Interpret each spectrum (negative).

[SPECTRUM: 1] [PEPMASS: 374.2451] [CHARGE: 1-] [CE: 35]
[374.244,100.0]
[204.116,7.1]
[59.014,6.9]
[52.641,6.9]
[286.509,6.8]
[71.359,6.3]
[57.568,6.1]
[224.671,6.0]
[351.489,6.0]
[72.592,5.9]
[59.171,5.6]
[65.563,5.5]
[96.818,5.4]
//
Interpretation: Ion formula probably C21H32N3O3-. Another ion of the same compound would help confirm this. RT 7.7 min.

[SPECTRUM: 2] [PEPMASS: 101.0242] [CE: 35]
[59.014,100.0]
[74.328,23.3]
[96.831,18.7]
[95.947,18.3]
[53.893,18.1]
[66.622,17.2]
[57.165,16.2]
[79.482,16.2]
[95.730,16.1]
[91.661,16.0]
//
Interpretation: Composition C4H5O3-; not identified further. This scan alone may not settle the call. Much of the strong signal is not assigned to this ion. The spectrum may be mixed. RT 7.8 min.

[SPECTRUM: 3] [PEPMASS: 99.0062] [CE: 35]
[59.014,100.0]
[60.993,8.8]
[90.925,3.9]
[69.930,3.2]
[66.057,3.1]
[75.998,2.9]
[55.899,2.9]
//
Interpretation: Reads as salt cluster ion (C2H4O3Na-). This scan alone may not settle the call. RT 7.8 min.

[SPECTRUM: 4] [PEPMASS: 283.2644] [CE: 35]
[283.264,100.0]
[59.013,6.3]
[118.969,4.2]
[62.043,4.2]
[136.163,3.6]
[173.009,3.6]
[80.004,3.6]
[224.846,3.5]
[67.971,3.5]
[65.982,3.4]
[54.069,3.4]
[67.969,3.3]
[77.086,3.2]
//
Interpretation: Composition C18H35O2-; not identified further. RT 7.8 min.

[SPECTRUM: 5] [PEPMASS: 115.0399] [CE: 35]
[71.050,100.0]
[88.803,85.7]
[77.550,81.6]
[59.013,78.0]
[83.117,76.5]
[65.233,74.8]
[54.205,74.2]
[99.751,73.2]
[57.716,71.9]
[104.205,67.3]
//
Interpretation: Composition C5H7O3-; not identified further. Much of the strong signal is not assigned to this ion. The spectrum may be mixed. RT 7.8 min.

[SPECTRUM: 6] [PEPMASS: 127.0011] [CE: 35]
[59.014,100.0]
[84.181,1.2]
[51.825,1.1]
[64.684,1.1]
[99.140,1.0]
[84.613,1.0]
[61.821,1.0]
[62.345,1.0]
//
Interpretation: Ion C3H4NaO4-, likely [M+Na-2H]- of C3H6O4; structure open. Another ion of the same compound would help confirm this. RT 7.8 min.
Peak assignments: 59.014 C2H3O2-

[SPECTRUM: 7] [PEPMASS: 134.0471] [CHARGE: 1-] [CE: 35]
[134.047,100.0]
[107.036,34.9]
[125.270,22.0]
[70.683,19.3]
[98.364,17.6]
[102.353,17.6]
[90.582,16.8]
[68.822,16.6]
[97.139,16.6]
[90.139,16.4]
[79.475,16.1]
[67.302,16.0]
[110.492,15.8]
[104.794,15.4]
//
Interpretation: Composition C5H4N5-; not identified further. This scan alone may not settle the call. Much of the strong signal is not assigned to this ion. RT 7.8 min.

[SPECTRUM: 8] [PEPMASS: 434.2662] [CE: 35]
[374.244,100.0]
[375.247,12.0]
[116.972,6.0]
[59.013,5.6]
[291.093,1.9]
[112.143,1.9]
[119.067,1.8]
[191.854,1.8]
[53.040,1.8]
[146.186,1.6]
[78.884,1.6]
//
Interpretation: Mass differences fit C2H4O2 to 374.244. Candidate ion formulas, none certain: C23H36N3O5- (score 0.47, explains 45%). RT 7.8 min.

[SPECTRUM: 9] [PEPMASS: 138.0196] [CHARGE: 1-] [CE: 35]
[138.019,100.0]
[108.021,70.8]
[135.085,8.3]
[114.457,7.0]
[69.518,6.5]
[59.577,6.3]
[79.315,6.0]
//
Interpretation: Composition C6H4NO3-; not identified further. This scan alone may not settle the call. RT 7.8 min.

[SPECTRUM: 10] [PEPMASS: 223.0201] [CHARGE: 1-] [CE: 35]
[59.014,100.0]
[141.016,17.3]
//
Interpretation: Reads as salt cluster ion (C6H9O6Na2-). RT 7.8 min.

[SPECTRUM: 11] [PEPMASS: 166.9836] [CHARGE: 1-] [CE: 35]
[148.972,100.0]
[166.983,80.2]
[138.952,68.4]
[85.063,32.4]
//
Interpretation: Reads as inorganic or metal-containing ion. This scan alone may not settle the call. RT 7.8 min.

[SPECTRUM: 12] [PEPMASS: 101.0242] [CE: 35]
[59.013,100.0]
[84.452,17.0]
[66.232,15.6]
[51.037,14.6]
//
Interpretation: Ion C4H5O3-, likely [M-H]- of C4H6O3; structure open. This scan alone may not settle the call. The spectrum may be mixed. RT 7.8 min.
Chance of each structure for C4H6O3 [M-H]-: 0.20 Acetic anhydride, CC(=O)OC(C)=O; 0.03 4-hydroxy-4-methyloxetan-2-one, CC1(O)CC(=O)O1; 0.77 none of these
Peak assignments: 59.013 C2H3O2-

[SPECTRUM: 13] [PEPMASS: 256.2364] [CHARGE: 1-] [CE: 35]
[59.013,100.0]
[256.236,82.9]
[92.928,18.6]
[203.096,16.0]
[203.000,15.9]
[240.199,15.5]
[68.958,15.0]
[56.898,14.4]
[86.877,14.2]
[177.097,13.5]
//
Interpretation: Composition C16H31O2-; not identified further. The selected precursor is its M+1 isotope peak. RT 7.8 min.

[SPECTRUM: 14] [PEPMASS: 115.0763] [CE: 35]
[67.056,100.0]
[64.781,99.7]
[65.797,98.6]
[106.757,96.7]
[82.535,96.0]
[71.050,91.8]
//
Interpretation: Composition C6H11O2-; not identified further. Much of the strong signal is not assigned to this ion. The spectrum may be mixed. RT 7.8 min.

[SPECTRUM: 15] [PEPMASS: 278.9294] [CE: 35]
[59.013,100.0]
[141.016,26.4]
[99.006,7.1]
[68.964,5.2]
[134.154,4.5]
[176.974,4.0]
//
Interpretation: Reads as salt cluster ion (C4H6O8ClNaK-). The spectrum may be mixed. RT 7.9 min.

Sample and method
Sample origin: Vibrio cholerae
Mass spectrometer: Thermo Fusion Orbitrap
Sample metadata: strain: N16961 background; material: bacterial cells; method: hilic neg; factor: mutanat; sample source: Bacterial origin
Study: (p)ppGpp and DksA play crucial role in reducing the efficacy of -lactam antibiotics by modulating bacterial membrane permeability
